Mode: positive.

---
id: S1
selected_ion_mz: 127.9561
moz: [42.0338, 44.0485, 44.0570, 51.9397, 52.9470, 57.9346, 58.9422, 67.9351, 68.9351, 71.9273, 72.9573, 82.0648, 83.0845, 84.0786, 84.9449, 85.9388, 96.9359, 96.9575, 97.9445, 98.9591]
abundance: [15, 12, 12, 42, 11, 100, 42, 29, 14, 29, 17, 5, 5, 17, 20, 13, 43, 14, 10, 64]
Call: Reads as inorganic or metal-containing ion.

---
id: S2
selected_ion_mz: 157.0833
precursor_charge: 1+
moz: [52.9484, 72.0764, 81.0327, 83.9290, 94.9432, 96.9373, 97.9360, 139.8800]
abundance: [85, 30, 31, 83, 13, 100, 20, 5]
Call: Reads as inorganic or metal-containing ion.

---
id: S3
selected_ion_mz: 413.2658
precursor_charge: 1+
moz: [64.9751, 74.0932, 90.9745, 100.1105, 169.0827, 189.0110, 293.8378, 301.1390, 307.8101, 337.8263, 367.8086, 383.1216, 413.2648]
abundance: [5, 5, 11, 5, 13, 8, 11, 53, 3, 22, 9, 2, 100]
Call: Tentatively Dioctyl Phthalate, CCCCCCCCOC(=O)c1ccccc1C(=O)OCCCCCCCC or a related isomer (C24H38O4, [M+Na]+).

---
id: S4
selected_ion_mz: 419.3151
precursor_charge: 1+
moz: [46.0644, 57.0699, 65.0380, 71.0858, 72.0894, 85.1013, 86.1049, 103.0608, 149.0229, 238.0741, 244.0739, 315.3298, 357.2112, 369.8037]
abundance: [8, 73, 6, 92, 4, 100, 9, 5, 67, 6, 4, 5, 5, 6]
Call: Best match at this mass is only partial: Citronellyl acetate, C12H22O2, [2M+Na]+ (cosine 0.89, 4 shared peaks). Tentative formulas, best first: C26H43O4+ 0.80. If right, neutral C26H42O4, [M+H]+. If C26H43O4+: peaks explained: 149.0229 C8H5O3+, 85.1013 C6H13+, 71.0858 C5H11+, 65.0380 C5H5+, 57.0699 C4H9+.

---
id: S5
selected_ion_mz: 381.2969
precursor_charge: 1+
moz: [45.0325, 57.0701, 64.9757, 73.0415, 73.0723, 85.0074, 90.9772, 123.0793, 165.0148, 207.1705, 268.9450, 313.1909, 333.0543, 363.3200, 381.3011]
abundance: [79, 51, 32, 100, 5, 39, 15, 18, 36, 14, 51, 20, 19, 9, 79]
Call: Fragments with one fitting formula: 57.0701 C4H9+, 45.0325 C2H5O+.

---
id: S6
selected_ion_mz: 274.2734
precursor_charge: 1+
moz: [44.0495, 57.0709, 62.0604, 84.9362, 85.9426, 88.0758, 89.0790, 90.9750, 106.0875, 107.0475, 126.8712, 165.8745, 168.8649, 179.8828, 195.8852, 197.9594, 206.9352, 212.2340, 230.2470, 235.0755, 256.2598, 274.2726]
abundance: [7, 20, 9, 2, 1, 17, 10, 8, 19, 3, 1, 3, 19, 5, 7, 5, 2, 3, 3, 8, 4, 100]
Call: Ion formula C16H36NO2+; adduct and structure open.

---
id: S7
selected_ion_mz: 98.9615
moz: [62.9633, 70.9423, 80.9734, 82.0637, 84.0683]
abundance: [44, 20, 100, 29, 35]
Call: Reads as inorganic or metal-containing ion.

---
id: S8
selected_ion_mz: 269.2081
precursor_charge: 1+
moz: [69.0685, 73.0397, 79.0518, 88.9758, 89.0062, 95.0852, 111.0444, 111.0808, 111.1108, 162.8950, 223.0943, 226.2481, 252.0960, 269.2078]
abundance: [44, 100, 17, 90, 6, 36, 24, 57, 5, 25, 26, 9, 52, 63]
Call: Not annotated.

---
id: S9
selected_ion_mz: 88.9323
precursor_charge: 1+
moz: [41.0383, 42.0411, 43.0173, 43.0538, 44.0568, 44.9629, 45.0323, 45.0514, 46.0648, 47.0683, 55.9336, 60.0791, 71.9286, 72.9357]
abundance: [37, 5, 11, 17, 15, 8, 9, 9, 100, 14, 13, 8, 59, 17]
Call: Reads as iron adduct ion (FeHO2+).

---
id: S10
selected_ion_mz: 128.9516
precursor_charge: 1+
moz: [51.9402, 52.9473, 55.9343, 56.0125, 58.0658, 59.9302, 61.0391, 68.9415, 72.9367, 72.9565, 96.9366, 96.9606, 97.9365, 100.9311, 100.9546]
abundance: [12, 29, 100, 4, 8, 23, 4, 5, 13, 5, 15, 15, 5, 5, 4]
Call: Reads as inorganic or metal-containing ion.

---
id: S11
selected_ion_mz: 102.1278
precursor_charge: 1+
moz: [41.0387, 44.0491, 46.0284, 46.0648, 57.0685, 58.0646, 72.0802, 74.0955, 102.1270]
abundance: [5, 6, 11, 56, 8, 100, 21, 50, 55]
annotation: ["C3H5+ loss of C3H11N", "C2H6N+ loss of C4H10", null, "C2H8N+ loss of C4H8", null, "C3H8N+ loss of C3H8", "C4H10N+ loss of C2H6", "C4H12N+ loss of C2H4", "C6H16N+ precursor"]
Call: Likely Triethylamine, CCN(CC)CC (C6H15N, [M+H]+).
Candidates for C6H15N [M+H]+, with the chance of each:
  0.80 Triethylamine, CCN(CC)CC
  0.20 not listed

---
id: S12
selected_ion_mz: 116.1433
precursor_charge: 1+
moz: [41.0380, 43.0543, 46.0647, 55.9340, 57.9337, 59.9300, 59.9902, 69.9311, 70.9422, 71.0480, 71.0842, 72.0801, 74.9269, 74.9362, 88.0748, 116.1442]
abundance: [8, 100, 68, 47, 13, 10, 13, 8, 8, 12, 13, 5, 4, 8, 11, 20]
annotation: ["C3H5+ loss of C4H13N", "C3H7+ loss of C4H11N", "C2H8N+ loss of C5H10", null, null, null, null, null, null, null, null, "C4H10N+ loss of C3H8", null, null, null, "C7H18N+ precursor"]
Call: Likely formula C7H17N ([M+H]+, ion C7H18N+).
Candidates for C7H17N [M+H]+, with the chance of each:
  0.10 N,N-dimethylpentan-1-amine, CCCCCN(C)C
  0.90 not listed

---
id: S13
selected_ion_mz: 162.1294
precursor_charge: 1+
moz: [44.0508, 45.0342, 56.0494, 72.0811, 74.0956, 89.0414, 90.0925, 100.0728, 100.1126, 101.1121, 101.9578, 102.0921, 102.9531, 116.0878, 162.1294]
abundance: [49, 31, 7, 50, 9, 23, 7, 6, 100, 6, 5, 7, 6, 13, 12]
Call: Precursor loses C2H6O to 116.0878. Fragments with one fitting formula: 74.0956 C4H12N+, 72.0811 C4H10N+, 56.0494 C3H6N+.

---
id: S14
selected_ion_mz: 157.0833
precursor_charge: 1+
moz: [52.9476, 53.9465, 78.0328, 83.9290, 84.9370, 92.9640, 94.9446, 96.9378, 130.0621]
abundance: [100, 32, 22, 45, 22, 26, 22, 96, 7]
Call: Reads as inorganic or metal-containing ion.

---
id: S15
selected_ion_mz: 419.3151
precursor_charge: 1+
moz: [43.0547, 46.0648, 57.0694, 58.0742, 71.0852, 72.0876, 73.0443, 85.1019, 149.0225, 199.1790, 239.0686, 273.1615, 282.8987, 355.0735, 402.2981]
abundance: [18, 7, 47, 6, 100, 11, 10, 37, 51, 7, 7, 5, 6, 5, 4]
annotation: ["C3H7+", null, "C4H9+", null, "C5H11+", null, null, "C6H13+", "C8H5O3+", null, null, null, null, null, null]
Call: Ion formula probably C26H43O4+. The call may need more than this one scan.

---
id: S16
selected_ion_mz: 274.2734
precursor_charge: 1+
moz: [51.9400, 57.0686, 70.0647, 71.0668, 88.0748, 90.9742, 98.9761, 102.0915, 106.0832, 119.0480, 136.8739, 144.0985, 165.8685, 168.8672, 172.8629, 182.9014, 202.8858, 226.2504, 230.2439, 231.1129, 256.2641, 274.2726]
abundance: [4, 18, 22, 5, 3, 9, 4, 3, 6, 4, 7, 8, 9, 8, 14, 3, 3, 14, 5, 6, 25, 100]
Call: Tentatively Lauryldiethanolamine, CCCCCCCCCCCCN(CCO)CCO or a related isomer (C16H35NO2, [M+H]+).

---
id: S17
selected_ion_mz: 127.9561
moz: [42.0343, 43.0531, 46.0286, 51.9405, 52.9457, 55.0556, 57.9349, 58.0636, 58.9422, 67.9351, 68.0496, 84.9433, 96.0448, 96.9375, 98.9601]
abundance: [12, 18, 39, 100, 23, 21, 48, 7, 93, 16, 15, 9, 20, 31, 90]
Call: Reads as inorganic or metal-containing ion.

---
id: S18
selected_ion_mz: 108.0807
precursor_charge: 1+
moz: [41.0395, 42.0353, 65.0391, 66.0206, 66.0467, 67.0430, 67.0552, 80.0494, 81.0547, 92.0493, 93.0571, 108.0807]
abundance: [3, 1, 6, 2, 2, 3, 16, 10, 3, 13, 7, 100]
annotation: [null, null, "C5H5+ loss of C2H5N", null, null, null, null, "C5H6N+ loss of C2H4", null, "C6H6N+ loss of CH4", "C6H7N+•", "C7H10N+ precursor"]
Call: Ion formula C7H10N+; adduct and structure open. Likely class: Pyridines and derivatives.

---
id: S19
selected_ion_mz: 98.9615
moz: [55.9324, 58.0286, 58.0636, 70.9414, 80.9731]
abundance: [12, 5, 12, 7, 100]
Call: Reads as inorganic or metal-containing ion.

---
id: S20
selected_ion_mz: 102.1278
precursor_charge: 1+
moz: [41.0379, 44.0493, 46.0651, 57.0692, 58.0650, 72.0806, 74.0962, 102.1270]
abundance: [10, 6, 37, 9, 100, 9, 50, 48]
annotation: ["C3H5+ loss of C3H11N", "C2H6N+ loss of C4H10", "C2H8N+ loss of C4H8", "C4H9+ loss of C2H7N", "C3H8N+ loss of C3H8", "C4H10N+ loss of C2H6", "C4H12N+ loss of C2H4", "C6H16N+ precursor"]
Call: Likely Triethylamine, CCN(CC)CC (C6H15N, [M+H]+).
Candidates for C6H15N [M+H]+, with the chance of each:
  0.80 Triethylamine, CCN(CC)CC
  0.20 not listed

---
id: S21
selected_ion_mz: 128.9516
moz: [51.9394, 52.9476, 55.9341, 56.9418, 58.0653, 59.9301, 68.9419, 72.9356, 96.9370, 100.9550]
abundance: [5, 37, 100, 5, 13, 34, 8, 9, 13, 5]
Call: Reads as inorganic or metal-containing ion.

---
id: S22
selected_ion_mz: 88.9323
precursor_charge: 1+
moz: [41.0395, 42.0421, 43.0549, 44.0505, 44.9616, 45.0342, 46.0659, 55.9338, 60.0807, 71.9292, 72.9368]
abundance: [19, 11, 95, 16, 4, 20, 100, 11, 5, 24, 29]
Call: Reads as iron adduct ion (FeHO2+).

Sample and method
Sample origin: Homo sapiens
Instrument: 6545 Q-TOF LC/MS
Study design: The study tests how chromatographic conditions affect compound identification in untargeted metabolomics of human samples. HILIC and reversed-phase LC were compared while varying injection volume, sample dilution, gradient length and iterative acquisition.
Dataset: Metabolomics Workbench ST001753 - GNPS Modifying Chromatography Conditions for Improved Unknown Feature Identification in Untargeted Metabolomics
Tags: GNPS
MassIVE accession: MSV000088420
